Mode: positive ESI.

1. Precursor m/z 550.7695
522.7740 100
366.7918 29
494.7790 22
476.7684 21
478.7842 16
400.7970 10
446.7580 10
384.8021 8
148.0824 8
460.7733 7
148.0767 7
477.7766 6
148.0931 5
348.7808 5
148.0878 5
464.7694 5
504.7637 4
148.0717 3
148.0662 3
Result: Likely inorganic or metal-containing ion. RT 46 s.

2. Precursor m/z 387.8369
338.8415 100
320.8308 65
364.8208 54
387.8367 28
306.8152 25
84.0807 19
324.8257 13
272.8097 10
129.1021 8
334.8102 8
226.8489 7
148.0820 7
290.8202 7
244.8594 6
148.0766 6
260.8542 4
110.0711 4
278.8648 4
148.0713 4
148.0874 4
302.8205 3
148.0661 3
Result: Likely inorganic or metal-containing ion. RT 47 s.

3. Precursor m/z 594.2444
138.0549 100 C7H8NO2+
464.1525 51
219.0797 48
139.0583 38
577.2365 31
202.0533 29 C8H12NO3S+
377.1749 25
220.0831 24
349.1257 22
348.1225 21 C13H22N3O6S+
463.1495 19 C17H27N4O9S+ (C6H13NO2 lost)
155.0815 16 C7H11N2O2+
376.1718 15 C15H26N3O8+
132.1019 14 C6H14NO2+
86.0963 12 C5H12N+
531.2490 12
400.1544 12
203.0566 12
549.2419 10
277.0853 10
359.1641 8
127.0866 8 C6H11N2O+
Result: Tentative composition C23H40N5O11S+. RT 196 s.

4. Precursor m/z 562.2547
356.1273 100 C15H22N3O5S+
562.2540 56 precursor
441.2164 51 C20H33N4O5S+ (C3H7NO4 lost)
469.2114 38 C21H33N4O6S+ (C2H7NO3 lost)
191.0815 35 C10H11N2O2+
544.2433 30 C23H38N5O8S+ (H2O lost)
336.1586 28
233.1317 27
207.1002 19 C10H13N3O2+•
181.0971 16 C9H13N2O2+
292.1289 13 C14H18N3O4+
480.2449 13 C22H34N5O7+ (CH6O2S lost)
169.1335 12 C9H17N2O+
261.1266 10
209.0920 9 C10H13N2O3+
377.2184 8 C19H29N4O4+ (C4H11NO5S lost)
86.0963 8 C5H12N+
272.1602 7 C12H22N3O4+
163.0865 6 C9H11N2O+
245.0953 6
199.1077 6 C9H15N2O3+
487.2218 5 C21H35N4O7S+ (C2H5NO2 lost)
Result: Likely formula C23H39N5O9S ([M+H]+, ion C23H40N5O9S+). Class: Polypeptides. RT 281 s.

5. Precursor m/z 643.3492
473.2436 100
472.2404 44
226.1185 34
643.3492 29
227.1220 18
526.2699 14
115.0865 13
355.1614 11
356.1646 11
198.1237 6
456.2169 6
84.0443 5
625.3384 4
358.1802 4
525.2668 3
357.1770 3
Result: Likely formula C28H47N7O10 ([M+H]+, ion C28H48N7O10+). What was isolated is the M+1 isotope of that ion. RT 306 s.

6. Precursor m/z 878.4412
390.1771 100
503.2610 96 C24H35N6O6+
243.1085 66 C9H15N4O4+
376.1865 65 C19H26N3O5+
878.4401 47 precursor
763.3770 44
233.1282 33 C13H17N2O2+
261.1230 31 C14H17N2O3+
132.0766 21 C4H10N3O2+
226.0820 20 C9H12N3O4+
489.2704 15
268.1078 11 C15H14N3O2+
120.0806 10 C8H10N+
649.3557 9
746.3488 9 C38H48N7O9+ (C5H12N2O2 lost)
636.3391 8
373.1507 8
148.0789 7
209.0555 7 C9H9N2O4+
600.3130 7
550.2859 7 C26H40N5O8+
148.0834 7
Result: Likely formula C43H59N9O11 ([M+H]+, ion C43H60N9O11+). RT 450 s.

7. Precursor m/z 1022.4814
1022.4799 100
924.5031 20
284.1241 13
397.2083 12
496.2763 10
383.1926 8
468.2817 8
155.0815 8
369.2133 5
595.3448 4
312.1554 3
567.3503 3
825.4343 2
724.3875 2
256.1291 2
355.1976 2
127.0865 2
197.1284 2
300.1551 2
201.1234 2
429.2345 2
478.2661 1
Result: Mass differences fit H3PO4 to 924.5031. Low-mass fragments fit 155.0815 C7H11N2O2+, 127.0865 C6H11N2O+. No confident formula. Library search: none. RT 465 s.

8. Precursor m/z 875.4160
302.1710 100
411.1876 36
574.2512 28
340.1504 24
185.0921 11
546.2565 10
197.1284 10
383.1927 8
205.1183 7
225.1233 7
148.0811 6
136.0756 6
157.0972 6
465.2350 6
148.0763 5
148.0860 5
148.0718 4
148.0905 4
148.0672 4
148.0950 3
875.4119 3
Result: Low-mass fragments fit 157.0972 C7H13N2O2+, 136.0756 C8H10NO+. No confident formula. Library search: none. RT 495 s.

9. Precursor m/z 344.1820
70.0651 100 C4H8N+
227.1025 51 C10H15N2O4+ (C5H11NO2 lost)
344.1816 49 precursor
199.1077 38 C9H15N2O3+ (C6H11NO3 lost)
229.1182 20 C10H17N2O4+ (C5H9NO2 lost)
183.1127 10 C9H15N2O2+ (C6H11NO4 lost)
247.1287 8 C10H19N2O5+ (C5H7NO lost)
84.0443 5 C4H6NO+
72.0807 3
118.0862 3
Result: [M+H]+ of C15H25N3O6; a weak lead is Pro-Glu-Val, CC(C)C(NC(=O)C(CCC(=O)O)NC(=O)C1CCCN1)C(=O)O or something close to it. Class: Carboxylic acids and derivatives. RT 509 s.
Structure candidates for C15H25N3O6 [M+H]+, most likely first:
  Pro-Glu-Val, CC(C)C(NC(=O)C(CCC(=O)O)NC(=O)C1CCCN1)C(=O)O: 0.45
  other: 0.55

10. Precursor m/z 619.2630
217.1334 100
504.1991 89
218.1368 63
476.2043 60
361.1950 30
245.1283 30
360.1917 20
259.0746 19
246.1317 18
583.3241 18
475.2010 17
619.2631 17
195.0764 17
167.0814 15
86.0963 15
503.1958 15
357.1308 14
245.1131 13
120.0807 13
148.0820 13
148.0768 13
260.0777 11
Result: Likely formula C29H39N5O8S ([M+H]+, ion C29H40N5O8S+). What was isolated is the M+1 isotope of that ion. RT 558 s.

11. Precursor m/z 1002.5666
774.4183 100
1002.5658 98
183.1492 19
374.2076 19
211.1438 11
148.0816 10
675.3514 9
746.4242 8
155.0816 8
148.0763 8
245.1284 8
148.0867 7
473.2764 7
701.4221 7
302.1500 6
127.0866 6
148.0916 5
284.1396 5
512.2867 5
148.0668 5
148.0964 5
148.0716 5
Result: Low-mass fragments fit 155.0816 C7H11N2O2+, 127.0866 C6H11N2O+. No confident formula. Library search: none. RT 591 s.

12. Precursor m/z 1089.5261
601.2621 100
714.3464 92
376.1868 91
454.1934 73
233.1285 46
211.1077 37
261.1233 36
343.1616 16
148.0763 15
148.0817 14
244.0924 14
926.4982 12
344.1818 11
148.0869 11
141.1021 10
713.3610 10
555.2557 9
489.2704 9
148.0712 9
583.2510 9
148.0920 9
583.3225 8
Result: Low-mass fragments fit 141.1021 C7H13N2O+. No confident formula. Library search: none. RT 608 s.

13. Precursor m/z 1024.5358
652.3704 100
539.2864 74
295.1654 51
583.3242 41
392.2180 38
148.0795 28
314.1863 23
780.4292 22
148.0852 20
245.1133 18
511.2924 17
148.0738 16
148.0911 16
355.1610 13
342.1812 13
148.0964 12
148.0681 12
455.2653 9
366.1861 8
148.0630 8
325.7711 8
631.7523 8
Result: No confident formula. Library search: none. RT 783 s.

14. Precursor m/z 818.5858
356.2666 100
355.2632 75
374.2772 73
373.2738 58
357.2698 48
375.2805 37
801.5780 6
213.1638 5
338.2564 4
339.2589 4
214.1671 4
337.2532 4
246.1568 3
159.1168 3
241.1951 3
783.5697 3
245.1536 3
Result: Tentative composition C48H81O10+. What was isolated is the M+1 isotope of that ion. RT 810 s.

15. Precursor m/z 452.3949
239.1489 100 C10H23O6+
452.3943 49 precursor
241.2158 30 C15H29O2+
407.3376 21
89.0597 17
90.0428 16
102.8916 15
189.8106 15
310.9745 13
125.0263 13
109.1241 13
Result: Tentative composition C24H54NO6+. RT 918 s.
Structure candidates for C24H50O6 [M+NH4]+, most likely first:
  CCCCCCCCCCCCCCOCCOCCOCCOCCOCCO: 0.42
  other: 0.58

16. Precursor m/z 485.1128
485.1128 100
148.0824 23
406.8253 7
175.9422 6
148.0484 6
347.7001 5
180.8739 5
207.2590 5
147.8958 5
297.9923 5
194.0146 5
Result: Tentative composition C23H21F3N2NaO3S+. This ion alone may not settle the call. RT 920 s.

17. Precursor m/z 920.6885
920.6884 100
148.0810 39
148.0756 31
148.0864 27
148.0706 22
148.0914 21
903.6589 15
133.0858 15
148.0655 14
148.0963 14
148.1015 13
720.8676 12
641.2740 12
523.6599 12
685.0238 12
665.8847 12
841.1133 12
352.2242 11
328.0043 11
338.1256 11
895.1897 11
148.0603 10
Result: Mass differences fit NH3 to 903.6589. Low-mass fragments fit 133.0858 C6H13O3+. Commonly read as 133.0858 (polyethylene glycol unit), though other structures fit. No confident formula. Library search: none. RT 971 s.

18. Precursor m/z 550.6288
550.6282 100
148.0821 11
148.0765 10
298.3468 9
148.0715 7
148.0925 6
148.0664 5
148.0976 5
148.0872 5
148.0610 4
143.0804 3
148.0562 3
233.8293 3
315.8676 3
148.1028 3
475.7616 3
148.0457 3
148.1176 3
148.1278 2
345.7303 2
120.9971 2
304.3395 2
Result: Tentative composition C38H80N+. RT 976 s.

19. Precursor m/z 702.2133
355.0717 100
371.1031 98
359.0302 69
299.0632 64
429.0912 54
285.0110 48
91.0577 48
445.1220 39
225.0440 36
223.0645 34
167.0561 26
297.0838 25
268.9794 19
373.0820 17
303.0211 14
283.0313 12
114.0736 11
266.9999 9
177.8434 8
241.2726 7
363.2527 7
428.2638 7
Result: Likely siloxane background ion. RT 990 s.

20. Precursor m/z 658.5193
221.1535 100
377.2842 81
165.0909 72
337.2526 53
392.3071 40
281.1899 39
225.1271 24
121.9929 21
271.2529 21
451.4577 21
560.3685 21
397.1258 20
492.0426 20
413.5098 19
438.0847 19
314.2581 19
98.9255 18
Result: Low-mass fragments fit 165.0909 C10H13O2+. Ranked ion formulas (unconfirmed): C44H68NO3+ (score 0.40, explains 54%). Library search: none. RT 992 s.

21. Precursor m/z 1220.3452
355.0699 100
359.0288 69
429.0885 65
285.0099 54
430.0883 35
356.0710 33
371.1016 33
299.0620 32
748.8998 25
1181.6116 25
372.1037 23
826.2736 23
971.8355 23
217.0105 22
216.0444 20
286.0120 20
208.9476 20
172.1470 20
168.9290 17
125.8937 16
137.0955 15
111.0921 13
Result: Likely siloxane background ion. A better scan would help confirm this. RT 998 s.

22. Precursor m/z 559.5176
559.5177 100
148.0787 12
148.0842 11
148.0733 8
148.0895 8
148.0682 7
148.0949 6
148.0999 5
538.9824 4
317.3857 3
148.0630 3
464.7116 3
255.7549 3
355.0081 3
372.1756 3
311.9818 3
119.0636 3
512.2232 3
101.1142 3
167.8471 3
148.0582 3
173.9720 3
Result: Tentative composition C34H68N2NaO2+. This ion alone may not settle the call. RT 1028 s.

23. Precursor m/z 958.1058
152.0566 100 C5H6N5O+
652.0803 30
958.1049 26 precursor
940.0951 16 C28H33N9O22P3+ (H2O lost)
148.0788 14
732.0471 12
148.0844 12
153.0406 11 C5H5N4O2+
289.0219 10 C9H10N2O7P+
227.0662 10 C9H11N2O5+
148.0733 9
97.0283 9 C5H5O2+
148.0677 9
613.0586 9
148.0899 8
483.0192 8
148.0950 7
307.0321 7
789.0447 5
135.0304 5 C5H3N4O+
148.0626 5
176.9945 4 C5H6O5P+
Result: Likely formula C28H35N9O23P3 ([M]+, ion C28H35N9O23P3+). RT 1173 s.

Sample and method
Organism: Escherichia coli
Instrument: Orbitrap Fusion Lumos
Preparation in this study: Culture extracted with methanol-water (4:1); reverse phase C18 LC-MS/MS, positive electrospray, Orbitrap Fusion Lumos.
Material: bacterial culture
Treatment: cholic acid and deoxycholic acid
Genotype: expressing Bifidobacterium bile salt hydrolase
Extract: methanol-water (4:1)
Method: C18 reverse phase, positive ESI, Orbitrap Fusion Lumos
Bile acid set: unconjugated (CD)
Strain: BL21(DE3)
Title: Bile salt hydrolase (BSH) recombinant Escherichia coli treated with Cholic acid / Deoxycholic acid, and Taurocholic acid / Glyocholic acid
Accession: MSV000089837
